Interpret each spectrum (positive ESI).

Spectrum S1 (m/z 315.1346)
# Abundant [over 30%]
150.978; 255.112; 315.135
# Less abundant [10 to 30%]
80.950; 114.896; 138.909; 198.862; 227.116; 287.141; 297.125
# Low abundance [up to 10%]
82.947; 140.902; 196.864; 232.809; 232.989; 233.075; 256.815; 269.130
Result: The ion is C17H19N2O4+. A better scan would help confirm this. Retention 23 s.

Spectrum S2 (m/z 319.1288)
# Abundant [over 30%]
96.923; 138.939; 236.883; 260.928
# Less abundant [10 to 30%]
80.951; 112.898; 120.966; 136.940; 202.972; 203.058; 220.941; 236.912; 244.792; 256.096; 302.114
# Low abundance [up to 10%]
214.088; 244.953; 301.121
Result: Ion formula probably C16H19N2O5+. A better scan would help confirm this. Some main peaks are unassigned, so the spectrum may be mixed. Retention 23 s.

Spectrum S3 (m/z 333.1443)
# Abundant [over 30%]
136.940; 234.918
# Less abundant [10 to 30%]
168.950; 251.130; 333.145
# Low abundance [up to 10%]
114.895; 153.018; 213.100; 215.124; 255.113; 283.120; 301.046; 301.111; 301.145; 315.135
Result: Ion formula probably C17H21N2O5+. May be an in-source fragment. Some main peaks are unassigned, so the spectrum may be mixed. Retention 23 s.

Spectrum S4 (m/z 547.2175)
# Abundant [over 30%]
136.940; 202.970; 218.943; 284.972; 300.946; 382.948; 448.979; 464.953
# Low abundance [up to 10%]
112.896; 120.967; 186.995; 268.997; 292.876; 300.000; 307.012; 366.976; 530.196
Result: Ion formula probably C29H31N4O7+. A better scan would help confirm this. Some main peaks are unassigned, so the spectrum may be mixed. Retention 23 s.

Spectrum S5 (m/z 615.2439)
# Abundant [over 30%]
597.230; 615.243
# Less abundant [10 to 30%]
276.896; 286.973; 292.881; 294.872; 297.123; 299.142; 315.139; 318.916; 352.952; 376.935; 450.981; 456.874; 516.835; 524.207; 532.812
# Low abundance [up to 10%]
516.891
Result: Ion formula probably C33H35N4O8+. Retention 24 s.

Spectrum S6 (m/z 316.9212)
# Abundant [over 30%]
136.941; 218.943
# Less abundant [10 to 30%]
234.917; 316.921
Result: Likely salt cluster ion: C4H9O8PNaK2+. Estimated probability 0.97. Retention 25 s.

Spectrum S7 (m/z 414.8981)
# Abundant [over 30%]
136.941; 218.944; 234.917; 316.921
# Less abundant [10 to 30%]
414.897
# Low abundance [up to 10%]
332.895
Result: Likely inorganic or metal-containing ion. Estimated probability 0.80. Retention 25 s.

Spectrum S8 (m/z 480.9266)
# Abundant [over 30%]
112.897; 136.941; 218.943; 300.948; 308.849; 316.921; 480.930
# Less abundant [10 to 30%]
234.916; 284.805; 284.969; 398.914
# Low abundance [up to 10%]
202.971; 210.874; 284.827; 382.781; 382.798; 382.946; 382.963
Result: Likely inorganic or metal-containing ion. Estimated probability 0.80. Retention 26 s.

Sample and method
Species named by the depositors: Homo sapiens/Rattus norvegicus
Study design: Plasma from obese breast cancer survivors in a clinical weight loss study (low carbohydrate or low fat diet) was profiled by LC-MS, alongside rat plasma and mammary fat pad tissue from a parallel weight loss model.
This injection: method: QTOF positive mode
Title: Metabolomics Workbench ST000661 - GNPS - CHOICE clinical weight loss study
